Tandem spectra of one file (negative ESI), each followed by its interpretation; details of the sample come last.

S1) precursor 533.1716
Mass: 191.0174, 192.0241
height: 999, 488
Tentative composition C19H33O17-. This scan alone may not settle the call. Much of the strong signal is not assigned to this ion. Eluted at 814 s. CE 35.

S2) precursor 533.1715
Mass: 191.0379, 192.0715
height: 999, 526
Tentative composition C19H33O17-. This scan alone may not settle the call. Much of the strong signal is not assigned to this ion. Eluted at 816 s. CE 35.

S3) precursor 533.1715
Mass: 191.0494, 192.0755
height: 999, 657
Tentative composition C19H33O17-. This scan alone may not settle the call. (p = 0.83). Eluted at 818 s. CE 35.
Possible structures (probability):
- Glycan 3-Fucosyllactose, CC1OC(OC2C(O)C(O)OC(CO)C2OC2OC(CO)C(O)C(O)C2O)C(O)C(O)C1O as [M+HCOO]- (0.03)
- OCC(O)C1OC(O)C(O)C(OC2OC(CO)C(OC3OC(CO)C(O)C(O)C3O)C(O)C2O)C1O as [M-H]- (0.03)
- OCC(O)C1OC(OCC2OC(OC3C(O)OC(CO)C(O)C3O)C(O)C(O)C2O)C(O)C(O)C1O as [M-H]- (0.03)
- OCC(O)C1OC(OCC2OC(O)C(O)C(O)C2O)C(O)C(O)C1OC1OC(CO)C(O)C(O)C1O as [M-H]- (0.03)
- none of these (0.88)

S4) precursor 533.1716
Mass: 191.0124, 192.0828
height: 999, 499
Tentative composition C19H33O17-. This scan alone may not settle the call. Eluted at 819 s. CE 35.

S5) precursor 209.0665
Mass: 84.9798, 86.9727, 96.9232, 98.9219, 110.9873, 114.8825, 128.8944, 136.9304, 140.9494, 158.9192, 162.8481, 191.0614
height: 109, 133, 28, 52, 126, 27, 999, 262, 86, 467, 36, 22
Tentative composition C7H13O7-. This scan alone may not settle the call. Much of the strong signal is not assigned to this ion. Eluted at 832 s. CE 35.

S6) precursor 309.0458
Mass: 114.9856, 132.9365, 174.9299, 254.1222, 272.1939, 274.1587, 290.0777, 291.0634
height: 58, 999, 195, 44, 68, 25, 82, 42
Likely inorganic or metal-containing ion. This scan alone may not settle the call. (p = 0.78). Eluted at 834 s. CE 35.

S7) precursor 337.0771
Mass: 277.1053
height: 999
Ion formula C12H17O11-; adduct and structure open. This scan alone may not settle the call. Much of the strong signal is not assigned to this ion. Eluted at 835 s. CE 35.

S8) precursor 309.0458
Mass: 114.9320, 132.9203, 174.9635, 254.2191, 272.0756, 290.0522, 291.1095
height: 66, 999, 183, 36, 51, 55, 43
Likely inorganic or metal-containing ion. This scan alone may not settle the call. (p = 0.78). Eluted at 836 s. CE 35.

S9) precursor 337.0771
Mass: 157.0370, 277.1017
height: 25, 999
Ion formula C12H17O11-; adduct and structure open. This scan alone may not settle the call. Much of the strong signal is not assigned to this ion. Eluted at 837 s. CE 35.

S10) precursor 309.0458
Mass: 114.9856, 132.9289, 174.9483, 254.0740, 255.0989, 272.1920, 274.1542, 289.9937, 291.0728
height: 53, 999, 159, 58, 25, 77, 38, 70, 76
Likely inorganic or metal-containing ion. This scan alone may not settle the call. (p = 0.78). Eluted at 837 s. CE 35.

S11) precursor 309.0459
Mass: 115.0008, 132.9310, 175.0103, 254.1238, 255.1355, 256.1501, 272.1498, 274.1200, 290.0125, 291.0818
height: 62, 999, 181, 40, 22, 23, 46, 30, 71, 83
Likely inorganic or metal-containing ion. This scan alone may not settle the call. (p = 0.78). Eluted at 840 s. CE 35.

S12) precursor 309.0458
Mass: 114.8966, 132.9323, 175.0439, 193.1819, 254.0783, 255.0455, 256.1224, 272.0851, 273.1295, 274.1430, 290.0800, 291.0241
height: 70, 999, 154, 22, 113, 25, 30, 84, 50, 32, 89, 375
Likely inorganic or metal-containing ion. This scan alone may not settle the call. (p = 0.78). Eluted at 842 s. CE 35.

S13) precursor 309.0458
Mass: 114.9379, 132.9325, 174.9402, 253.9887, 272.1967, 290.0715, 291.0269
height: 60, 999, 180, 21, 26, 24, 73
Likely inorganic or metal-containing ion. (p = 0.65). Eluted at 844 s. CE 35.

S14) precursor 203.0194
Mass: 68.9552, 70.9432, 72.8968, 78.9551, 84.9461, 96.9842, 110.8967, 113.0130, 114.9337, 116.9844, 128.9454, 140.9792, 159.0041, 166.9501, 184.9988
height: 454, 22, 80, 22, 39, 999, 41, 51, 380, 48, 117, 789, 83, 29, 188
Likely inorganic or metal-containing ion. (p = 0.65) The spectrum may be mixed. Eluted at 852 s. CE 35.

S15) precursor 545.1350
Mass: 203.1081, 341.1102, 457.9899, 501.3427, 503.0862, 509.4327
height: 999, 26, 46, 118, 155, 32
Tentative formulas, best first: C23H29O13S- (64% of fragment height). Eluted at 852 s. CE 35.

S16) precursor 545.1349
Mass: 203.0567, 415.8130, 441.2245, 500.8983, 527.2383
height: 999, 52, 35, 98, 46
Tentative formulas, best first: C19H29O18- (51% of fragment height). Eluted at 859 s. CE 35.

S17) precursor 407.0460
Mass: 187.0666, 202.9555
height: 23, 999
Likely inorganic or metal-containing ion. (p = 0.65). Eluted at 862 s. CE 35.

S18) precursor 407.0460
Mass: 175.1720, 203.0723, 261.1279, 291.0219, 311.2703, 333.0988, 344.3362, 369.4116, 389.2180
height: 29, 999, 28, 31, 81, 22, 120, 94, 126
Tentative formulas, best first: C14H15O14- (40% of fragment height). Top candidate: [M-H]- of C14H16O14. Eluted at 865 s. CE 35.

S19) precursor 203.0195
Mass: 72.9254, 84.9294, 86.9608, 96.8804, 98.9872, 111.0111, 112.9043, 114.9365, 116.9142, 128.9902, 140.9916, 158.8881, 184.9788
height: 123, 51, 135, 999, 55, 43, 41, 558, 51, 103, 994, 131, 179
Likely inorganic or metal-containing ion. (p = 0.65) The spectrum may be mixed. Eluted at 870 s. CE 35.

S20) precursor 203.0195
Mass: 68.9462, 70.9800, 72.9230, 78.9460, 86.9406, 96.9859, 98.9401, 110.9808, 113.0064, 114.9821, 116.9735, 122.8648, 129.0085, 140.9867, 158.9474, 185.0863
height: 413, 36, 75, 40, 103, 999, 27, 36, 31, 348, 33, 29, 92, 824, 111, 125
Likely inorganic or metal-containing ion. (p = 0.65). Eluted at 872 s. CE 35.

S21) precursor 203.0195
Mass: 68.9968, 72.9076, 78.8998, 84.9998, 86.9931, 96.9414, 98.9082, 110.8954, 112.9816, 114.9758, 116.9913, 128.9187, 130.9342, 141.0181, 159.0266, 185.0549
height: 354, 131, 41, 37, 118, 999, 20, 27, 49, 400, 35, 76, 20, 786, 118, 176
Ion formula C7H7O7-; adduct and structure open. This scan alone may not settle the call. Much of the strong signal is not assigned to this ion. Eluted at 874 s. CE 35.

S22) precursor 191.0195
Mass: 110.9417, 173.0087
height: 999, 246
Tentative composition C6H7O7-. Much of the strong signal is not assigned to this ion. The spectrum may be mixed. Eluted at 883 s. CE 35.

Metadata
Listed for the study as a whole: Petroselinum crispum, blank sample
Acquired on: LTQ-FT (Thermo Fisher Scientific)
This injection: organism: Petroselinum crispum; tissue: shoot; cultivar: Paramount; treatment: cultivation shelf grown
Title: LC-MS analysis of parsley
